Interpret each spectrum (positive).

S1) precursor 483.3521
above 60% of base peak: 59.0491 [C3H7O+] / 117.0909 [C6H13O2+]. 25-60%: 175.1329 [C9H19O3+] / 336.1295 / 354.1400. 5-25%: 57.0335 [C3H5O+] / 115.0753 [C6H11O2+] / 149.0596 [C9H9O2+] / 233.1752 [C12H25O4+] / 337.1255 / 355.1365. below 5%: 69.9465 / 276.8255 / 350.1439.
Result: [M+H]+ of C24H50O9, probably PPG (8), CC(O)COC(C)COC(C)COC(C)COC(C)COC(C)COC(C)COC(C)CO. Class: Organooxygen compounds. A better scan would help confirm this. The spectrum may be mixed. Eluted at 127 s. CE 23.
Possible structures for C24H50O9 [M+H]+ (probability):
- 0.76 PPG (8), CC(O)COC(C)COC(C)COC(C)COC(C)COC(C)COC(C)COC(C)CO
- 0.06 CC(O)COC(C)COC(C)COC(C)COCC(C)OCC(C)OCC(C)OCC(C)O
- 0.18 none of these

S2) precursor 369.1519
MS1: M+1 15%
above 60% of base peak: 369.1518 [precursor]. 5-25%: 309.1304 [C14H22NaO6+ loss of C2H4O2] / 327.1415 [C14H24NaO7+ loss of C2H2O]. below 5%: 57.9907 / 82.9447 / 89.0219 / 281.1353 [C13H22NaO5+ loss of C3H4O3] / 325.1384 / 334.3874.
Result: Tentative composition C16H26NaO8+. Eluted at 121 s. CE 23.

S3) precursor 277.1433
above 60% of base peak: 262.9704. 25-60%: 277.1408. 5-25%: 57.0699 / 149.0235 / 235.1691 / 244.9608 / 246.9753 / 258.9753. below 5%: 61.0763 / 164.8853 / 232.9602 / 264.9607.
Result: Tentative composition C16H21O4+. The call may need more than this one scan. The spectrum may be mixed. Eluted at 121 s. CE 23.

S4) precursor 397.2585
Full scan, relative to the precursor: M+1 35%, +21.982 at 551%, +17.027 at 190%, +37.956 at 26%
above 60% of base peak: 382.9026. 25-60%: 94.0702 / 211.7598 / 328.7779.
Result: Tentative composition C22H37O6+. A better scan would help confirm this. Eluted at 122 s. CE 23.

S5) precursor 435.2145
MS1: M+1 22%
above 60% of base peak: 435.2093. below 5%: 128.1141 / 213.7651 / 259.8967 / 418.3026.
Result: Tentative composition C22H36KO6+. This ion alone may not settle the call. Eluted at 124 s. CE 23.

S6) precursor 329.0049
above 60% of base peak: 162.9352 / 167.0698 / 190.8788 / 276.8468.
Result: Reads as inorganic or metal-containing ion. Eluted at 126 s. CE 23.

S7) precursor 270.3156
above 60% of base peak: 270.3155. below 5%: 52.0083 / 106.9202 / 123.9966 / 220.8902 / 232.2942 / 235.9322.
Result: Tentative composition C18H40N+. Eluted at 120 s. CE 23.

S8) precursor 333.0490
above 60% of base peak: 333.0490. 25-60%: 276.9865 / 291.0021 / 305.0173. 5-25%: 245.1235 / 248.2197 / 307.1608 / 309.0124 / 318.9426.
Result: Precursor loses C2H4 to 305.0173, C3H6 to 291.0021, C4H8 to 276.9865. Formula candidates: C17H18BrO2+ (53% of fragment height). The spectrum may be mixed. Eluted at 122 s. CE 23.

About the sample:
Sample origin: Homo sapiens
Mass spectrometer: Thermo Orbitrap Exploris 240
Study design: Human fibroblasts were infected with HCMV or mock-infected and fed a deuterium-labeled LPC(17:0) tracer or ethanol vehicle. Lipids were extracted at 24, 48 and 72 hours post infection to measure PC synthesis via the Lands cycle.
Material: cultured fibroblast cells
Strain: HFF-hTERT fibroblasts
Time: 24 hours post infection
Treatment: mock infection
Study: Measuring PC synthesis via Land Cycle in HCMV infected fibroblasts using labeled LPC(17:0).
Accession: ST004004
